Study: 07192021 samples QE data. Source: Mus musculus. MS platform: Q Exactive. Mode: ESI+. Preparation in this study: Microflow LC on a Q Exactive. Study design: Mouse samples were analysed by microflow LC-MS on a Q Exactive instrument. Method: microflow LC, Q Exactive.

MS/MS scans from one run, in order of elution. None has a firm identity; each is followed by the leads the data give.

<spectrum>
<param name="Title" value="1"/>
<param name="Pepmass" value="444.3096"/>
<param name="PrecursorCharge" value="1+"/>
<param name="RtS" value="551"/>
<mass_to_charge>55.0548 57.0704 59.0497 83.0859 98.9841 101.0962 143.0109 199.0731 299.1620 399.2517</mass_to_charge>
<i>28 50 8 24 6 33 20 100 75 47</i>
<assignment>"C4H7+" "C4H9+" "C3H7O+" "C6H11+" "H4O4P+" "C6H13O+" "C2H8O5P+" "C6H16O5P+" "C12H28O6P+" "C18H40O7P+ (C2H7N lost)"</assignment>
</spectrum>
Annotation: Ion C20H47NO7P+, likely [M+NH4]+ of C20H43O7P; structure open. Likely class: Organic phosphoric acids and derivatives. (p = 0.88)

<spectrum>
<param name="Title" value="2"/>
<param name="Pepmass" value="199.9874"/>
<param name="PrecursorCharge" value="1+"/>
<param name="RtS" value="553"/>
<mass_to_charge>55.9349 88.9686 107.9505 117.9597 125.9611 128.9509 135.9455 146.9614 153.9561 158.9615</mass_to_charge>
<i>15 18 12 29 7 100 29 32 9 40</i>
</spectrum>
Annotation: Reads as inorganic or metal-containing ion. (p = 0.80)

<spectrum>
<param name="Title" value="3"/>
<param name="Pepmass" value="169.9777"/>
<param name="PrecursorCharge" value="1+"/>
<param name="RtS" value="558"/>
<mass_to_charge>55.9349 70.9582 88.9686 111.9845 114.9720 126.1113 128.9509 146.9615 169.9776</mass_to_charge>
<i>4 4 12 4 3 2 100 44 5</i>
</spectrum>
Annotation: Reads as inorganic or metal-containing ion. (p = 0.80)

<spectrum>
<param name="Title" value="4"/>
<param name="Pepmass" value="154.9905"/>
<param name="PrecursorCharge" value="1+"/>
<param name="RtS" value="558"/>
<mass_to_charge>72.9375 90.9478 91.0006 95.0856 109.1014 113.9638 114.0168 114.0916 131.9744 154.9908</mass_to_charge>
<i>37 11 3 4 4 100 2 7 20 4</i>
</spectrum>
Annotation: Reads as inorganic or metal-containing ion. (p = 0.80)

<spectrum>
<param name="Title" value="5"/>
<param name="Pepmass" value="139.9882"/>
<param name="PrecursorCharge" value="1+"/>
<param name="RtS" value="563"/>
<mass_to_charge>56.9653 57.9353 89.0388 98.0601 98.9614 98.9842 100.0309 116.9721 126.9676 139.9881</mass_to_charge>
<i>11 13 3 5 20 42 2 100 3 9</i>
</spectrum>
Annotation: Reads as inorganic or metal-containing ion. (p = 0.80)

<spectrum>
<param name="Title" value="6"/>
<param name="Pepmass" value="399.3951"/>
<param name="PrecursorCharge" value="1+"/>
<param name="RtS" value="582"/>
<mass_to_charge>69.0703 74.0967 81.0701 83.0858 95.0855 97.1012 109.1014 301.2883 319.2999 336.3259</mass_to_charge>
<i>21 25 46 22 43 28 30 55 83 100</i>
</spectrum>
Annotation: Ranked ion formulas (unconfirmed): C24H51N2O2+, score 0.50. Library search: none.

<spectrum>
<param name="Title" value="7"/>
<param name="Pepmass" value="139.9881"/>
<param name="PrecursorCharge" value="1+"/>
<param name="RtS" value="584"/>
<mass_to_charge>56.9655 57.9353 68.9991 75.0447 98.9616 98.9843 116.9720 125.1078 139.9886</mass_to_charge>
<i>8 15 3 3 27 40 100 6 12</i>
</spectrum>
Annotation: Reads as inorganic or metal-containing ion. (p = 0.80)

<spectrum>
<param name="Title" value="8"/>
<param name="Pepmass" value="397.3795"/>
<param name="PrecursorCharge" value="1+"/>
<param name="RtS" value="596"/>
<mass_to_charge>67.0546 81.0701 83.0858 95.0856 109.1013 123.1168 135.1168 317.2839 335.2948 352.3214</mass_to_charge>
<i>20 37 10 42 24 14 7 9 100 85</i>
<assignment>"C5H7+" "C6H9+" "C6H11+" "C7H11+" "C8H13+" "C9H15+" "C10H15+" "" "" "C22H42NO2+ (C2H7N lost)"</assignment>
</spectrum>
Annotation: Ion formula probably C24H49N2O2+. Another ion of the same compound would help confirm this. (p = 0.78)

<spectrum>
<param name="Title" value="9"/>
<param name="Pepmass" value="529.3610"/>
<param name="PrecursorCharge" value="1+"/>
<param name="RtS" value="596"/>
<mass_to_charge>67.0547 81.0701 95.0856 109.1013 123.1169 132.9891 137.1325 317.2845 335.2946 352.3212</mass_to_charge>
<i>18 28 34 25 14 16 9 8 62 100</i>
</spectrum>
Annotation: Ranked ion formulas (unconfirmed): C26H49N4O7+, score 0.37. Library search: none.

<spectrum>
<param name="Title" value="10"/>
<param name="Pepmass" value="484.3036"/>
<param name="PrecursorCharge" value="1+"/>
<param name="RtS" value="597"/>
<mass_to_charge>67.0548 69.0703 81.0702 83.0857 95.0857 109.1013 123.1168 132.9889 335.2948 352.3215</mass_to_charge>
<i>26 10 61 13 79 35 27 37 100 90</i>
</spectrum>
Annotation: No formula scored well. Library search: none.

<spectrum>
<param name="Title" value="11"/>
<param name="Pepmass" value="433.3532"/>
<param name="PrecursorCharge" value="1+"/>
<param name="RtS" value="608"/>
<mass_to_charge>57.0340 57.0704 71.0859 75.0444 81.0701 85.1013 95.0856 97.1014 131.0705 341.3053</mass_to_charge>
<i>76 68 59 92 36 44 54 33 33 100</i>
<assignment>"C3H5O+" "C4H9+" "C5H11+" "C3H7O2+" "C6H9+" "C6H13+" "C7H11+" "C7H13+" "C6H11O3+" "C21H41O3+ (C3H8O3 lost)"</assignment>
</spectrum>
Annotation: Tentatively 3-(2,3-Dihydroxypropoxy)-2-hydroxypropyl stearate, CCCCCCCCCCCCCCCCCC(=O)OCC(O)COCC(O)CO or a related isomer (C24H48O6, [M+H]+). Likely class: Glycerolipids. (p = 0.59).
Candidates for C24H48O6 [M+H]+, with the chance of each: 3-(2,3-Dihydroxypropoxy)-2-hydroxypropyl stearate, CCCCCCCCCCCCCCCCCC(=O)OCC(O)COCC(O)CO, p=0.59; [2-(2,3-dihydroxypropoxy)-3-hydroxypropyl] octadecanoate, CCCCCCCCCCCCCCCCCC(=O)OCC(CO)OCC(O)CO, p=0.07; CCCCCCCCCCCCCCCCCC(=O)OC(CO)COCC(O)CO, p=0.06; CC(C)CCCCCCCCCCCCCCC(=O)OCC(O)COCC(O)CO, p=0.03; other, p=0.25

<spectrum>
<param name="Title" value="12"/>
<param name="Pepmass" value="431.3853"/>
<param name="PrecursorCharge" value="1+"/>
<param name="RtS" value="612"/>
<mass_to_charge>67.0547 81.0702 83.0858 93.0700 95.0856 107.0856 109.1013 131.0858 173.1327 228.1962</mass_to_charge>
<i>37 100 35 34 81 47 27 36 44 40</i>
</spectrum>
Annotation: Ranked ion formulas (unconfirmed): C24H51N2O4+, score 0.73. Under C24H51N2O4+: fragments: 228.1962 C13H26NO2+, 173.1327 C13H17+, 131.0858 C10H11+, 109.1013 C8H13+, 107.0856 C8H11+, 95.0856 C7H11+, 93.0700 C7H9+, 83.0858 C6H11+, 81.0702 C6H9+, 67.0547 C5H7+. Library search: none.

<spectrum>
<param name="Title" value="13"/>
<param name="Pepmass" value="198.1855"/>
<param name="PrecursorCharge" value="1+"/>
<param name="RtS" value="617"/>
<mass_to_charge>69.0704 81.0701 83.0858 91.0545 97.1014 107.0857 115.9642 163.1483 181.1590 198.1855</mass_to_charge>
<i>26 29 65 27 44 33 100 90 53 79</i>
<assignment>"C5H9+" "C6H9+" "C6H11+" "C7H7+" "C7H13+" "C8H11+ (C4H13NO lost)" "" "C12H19+ (H2O + NH3 lost)" "C12H21O+ (NH3 lost)" "C12H24NO+ precursor"</assignment>
</spectrum>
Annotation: Composition C12H24NO+; not identified further. (p = 0.99)

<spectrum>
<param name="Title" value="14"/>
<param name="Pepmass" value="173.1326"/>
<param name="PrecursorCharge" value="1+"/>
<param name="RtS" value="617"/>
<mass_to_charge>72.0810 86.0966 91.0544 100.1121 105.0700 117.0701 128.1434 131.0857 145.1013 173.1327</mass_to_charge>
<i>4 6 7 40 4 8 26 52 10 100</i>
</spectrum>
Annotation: Precursor loses C2H4 to 145.1013, C3H6 to 131.0857, C4H8 to 117.0701. No formula scored well. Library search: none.

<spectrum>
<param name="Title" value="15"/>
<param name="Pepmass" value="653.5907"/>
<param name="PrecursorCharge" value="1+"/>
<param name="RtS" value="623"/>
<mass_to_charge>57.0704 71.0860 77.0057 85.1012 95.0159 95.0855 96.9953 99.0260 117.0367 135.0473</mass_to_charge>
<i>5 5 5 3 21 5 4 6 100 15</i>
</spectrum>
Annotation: Ranked ion formulas (unconfirmed): C41H81O3S+, score 0.34. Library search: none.

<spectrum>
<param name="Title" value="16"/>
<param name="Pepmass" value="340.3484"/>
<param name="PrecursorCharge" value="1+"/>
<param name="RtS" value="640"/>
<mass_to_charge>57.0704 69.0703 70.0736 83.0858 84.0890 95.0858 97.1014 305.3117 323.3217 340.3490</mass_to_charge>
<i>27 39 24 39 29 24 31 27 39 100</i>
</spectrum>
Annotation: Precursor loses NH3 to 323.3217, H2O + NH3 to 305.3117. No formula scored well. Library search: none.

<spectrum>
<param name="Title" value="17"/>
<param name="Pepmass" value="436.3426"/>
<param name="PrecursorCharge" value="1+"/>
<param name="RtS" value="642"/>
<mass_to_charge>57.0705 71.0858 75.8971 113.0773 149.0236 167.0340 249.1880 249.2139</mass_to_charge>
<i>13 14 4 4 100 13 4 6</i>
<assignment>"C4H9+" "C5H11+" "" "" "C8H5O3+" "C8H7O4+" "" ""</assignment>
</spectrum>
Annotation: Ion C26H46NO4+, likely [M+NH4]+ of C26H42O4; structure open. Likely class: Benzene and substituted derivatives. (p = 0.92).
Candidates for C26H42O4 [M+NH4]+, with the chance of each: Dinonyl phthalate, CCCCCCCCCOC(=O)c1ccccc1C(=O)OCCCCCCCCC, p=0.11; Octyl decyl phthalate, CCCCCCCCCCOC(=O)c1ccccc1C(=O)OCCCCCCCC, p=0.05; 1-O-heptyl 2-O-undecyl benzene-1,2-dicarboxylate, CCCCCCCCCCCOC(=O)c1ccccc1C(=O)OCCCCCCC, p=0.04; bis(2-ethylheptyl) benzene-1,2-dicarboxylate, CCCCCC(CC)COC(=O)c1ccccc1C(=O)OCC(CC)CCCCC, p=0.03; other, p=0.77

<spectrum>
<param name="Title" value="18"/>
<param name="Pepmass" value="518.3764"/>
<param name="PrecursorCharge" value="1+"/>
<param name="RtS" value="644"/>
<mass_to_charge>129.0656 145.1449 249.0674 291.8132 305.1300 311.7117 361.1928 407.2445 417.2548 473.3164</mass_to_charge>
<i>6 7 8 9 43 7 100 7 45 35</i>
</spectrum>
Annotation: No formula scored well. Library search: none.

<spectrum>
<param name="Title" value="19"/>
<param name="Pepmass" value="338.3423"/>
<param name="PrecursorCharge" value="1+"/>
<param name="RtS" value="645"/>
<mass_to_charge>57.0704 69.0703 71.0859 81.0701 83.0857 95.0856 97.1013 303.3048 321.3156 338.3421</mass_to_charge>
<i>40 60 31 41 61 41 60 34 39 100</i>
<assignment>"C4H9+" "C5H9+" "C5H11+" "C6H9+" "C6H11+" "C7H11+" "C7H13+" "C22H39+ (H2O + NH3 lost)" "C22H41O+ (NH3 lost)" "C22H44NO+ precursor"</assignment>
</spectrum>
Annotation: Ion C22H44NO+, likely [M+H]+ of C22H43NO; structure open. Likely class: Fatty Acyls. (p = 0.95)

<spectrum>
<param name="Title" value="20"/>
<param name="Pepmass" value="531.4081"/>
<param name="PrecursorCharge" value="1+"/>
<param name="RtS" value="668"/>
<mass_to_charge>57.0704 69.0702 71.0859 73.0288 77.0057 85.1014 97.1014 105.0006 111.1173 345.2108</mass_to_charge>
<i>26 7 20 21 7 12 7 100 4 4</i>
<assignment>"C4H9+" "C5H9+" "C5H11+" "C3H5O2+" "C2H5OS+" "C6H13+" "C7H13+" "C3H5O2S+" "C8H15+" "C18H33O4S+"</assignment>
</spectrum>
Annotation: Likely CCCCCCCCCCCCOC(=O)CCSCCC(=O)OCCCCCCC(O)CCCCC or a close isomer (C30H58O5S, [M+H]+). Likely class: Carboxylic acids and derivatives. (p = 0.87).
Candidates for C30H58O5S [M+H]+, with the chance of each: Didodecyl 3,3'-sulphinylbispropionate, CCCCCCCCCCCCOC(=O)CC[S+]([O-])CCC(=O)OCCCCCCCCCCCC, p=0.30; CCCCCCCCCCCCOC(=O)CCSCCC(=O)OCCCCCCC(O)CCCCC, p=0.05; CCCCCCCCCCCCOC(=O)CCSCC(O)C(=O)OCCCCCCCCCCCC, p=0.04; CC(C)CCCCCCCCCOC(=O)CC[S+]([O-])CCC(=O)OCCCCCCCCCC(C)C (in silico), p=0.03; CCCCCCCCCCCCOC(=O)CCSCCC(=O)OCCCCCCCCCCCCO (in silico), p=0.03; other, p=0.55

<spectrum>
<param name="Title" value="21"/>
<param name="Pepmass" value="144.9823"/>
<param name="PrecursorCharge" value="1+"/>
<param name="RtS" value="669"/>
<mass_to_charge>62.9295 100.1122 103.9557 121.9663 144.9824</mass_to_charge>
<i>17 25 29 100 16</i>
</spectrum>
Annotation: Reads as inorganic or metal-containing ion. (p = 0.80)

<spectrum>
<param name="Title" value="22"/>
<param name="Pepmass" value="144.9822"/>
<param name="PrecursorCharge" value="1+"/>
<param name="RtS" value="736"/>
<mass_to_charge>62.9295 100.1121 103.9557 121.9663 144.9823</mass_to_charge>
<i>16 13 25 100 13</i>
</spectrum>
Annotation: Reads as inorganic or metal-containing ion. (p = 0.80)

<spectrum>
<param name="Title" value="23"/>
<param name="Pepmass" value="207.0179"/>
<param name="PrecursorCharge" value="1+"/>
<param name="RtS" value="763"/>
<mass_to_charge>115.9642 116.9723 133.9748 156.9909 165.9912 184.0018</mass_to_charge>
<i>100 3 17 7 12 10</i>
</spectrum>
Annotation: Reads as inorganic or metal-containing ion. (p = 0.80)

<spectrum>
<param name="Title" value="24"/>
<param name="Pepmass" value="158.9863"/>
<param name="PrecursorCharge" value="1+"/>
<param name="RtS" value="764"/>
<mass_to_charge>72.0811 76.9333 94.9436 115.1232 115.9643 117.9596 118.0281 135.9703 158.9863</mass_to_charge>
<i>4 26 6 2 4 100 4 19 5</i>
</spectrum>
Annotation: Reads as inorganic or metal-containing ion. (p = 0.80)

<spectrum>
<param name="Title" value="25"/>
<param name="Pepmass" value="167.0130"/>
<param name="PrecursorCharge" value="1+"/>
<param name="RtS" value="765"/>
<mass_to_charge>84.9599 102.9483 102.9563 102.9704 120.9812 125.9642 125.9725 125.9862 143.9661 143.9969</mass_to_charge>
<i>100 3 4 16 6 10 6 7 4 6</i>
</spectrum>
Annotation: Reads as inorganic or metal-containing ion. (p = 0.80)

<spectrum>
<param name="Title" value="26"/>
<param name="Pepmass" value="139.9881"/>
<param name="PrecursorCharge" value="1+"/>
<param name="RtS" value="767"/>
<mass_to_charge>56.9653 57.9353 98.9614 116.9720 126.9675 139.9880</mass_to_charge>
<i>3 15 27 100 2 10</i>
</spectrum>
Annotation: Likely nickel adduct ion: NiC4H6N2+. (p = 0.60)

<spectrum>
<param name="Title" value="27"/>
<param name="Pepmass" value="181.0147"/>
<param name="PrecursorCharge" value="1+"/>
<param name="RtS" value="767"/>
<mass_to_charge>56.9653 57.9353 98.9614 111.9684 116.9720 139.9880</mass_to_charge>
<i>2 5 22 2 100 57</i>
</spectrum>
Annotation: Reads as inorganic or metal-containing ion. (p = 0.80)

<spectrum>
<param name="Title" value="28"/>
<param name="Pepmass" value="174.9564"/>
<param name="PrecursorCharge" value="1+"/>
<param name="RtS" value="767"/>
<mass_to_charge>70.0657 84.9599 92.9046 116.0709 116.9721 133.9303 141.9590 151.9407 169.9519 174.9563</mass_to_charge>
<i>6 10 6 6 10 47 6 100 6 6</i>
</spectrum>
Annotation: Reads as inorganic or metal-containing ion. (p = 0.80)

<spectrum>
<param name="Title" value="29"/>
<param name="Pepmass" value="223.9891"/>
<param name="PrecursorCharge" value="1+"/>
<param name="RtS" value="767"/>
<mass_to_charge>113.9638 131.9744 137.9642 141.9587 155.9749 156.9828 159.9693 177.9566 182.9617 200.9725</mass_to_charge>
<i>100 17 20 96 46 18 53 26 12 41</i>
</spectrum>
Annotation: Reads as inorganic or metal-containing ion. (p = 0.80)

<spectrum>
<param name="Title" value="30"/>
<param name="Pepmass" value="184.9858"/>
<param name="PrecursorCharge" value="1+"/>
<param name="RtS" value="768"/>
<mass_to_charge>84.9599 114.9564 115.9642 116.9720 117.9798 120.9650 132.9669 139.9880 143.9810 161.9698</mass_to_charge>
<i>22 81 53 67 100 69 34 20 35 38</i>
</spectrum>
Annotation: Reads as inorganic or metal-containing ion. (p = 0.80)

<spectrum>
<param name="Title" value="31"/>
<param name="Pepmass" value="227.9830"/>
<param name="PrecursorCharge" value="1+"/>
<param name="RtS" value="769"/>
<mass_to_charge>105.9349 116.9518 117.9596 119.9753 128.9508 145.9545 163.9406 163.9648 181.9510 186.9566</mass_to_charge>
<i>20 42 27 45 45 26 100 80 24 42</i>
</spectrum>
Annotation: Reads as inorganic or metal-containing ion. (p = 0.80)

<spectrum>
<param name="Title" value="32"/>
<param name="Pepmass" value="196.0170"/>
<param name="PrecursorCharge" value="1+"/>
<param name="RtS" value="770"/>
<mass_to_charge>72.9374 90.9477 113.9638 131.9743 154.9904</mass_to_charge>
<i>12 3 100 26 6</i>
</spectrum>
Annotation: Reads as inorganic or metal-containing ion. (p = 0.80)

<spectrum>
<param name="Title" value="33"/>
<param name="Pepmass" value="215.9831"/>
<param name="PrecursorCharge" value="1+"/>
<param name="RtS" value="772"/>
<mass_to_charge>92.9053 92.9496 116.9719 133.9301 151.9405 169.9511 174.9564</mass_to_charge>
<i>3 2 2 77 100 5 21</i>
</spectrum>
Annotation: Reads as inorganic or metal-containing ion. (p = 0.80)

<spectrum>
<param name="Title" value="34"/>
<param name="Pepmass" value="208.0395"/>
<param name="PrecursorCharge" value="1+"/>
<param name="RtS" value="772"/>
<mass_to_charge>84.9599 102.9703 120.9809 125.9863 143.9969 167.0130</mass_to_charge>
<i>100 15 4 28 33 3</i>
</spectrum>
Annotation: Likely calcium adduct ion: CaC7H10N3O2+. (p = 0.80)
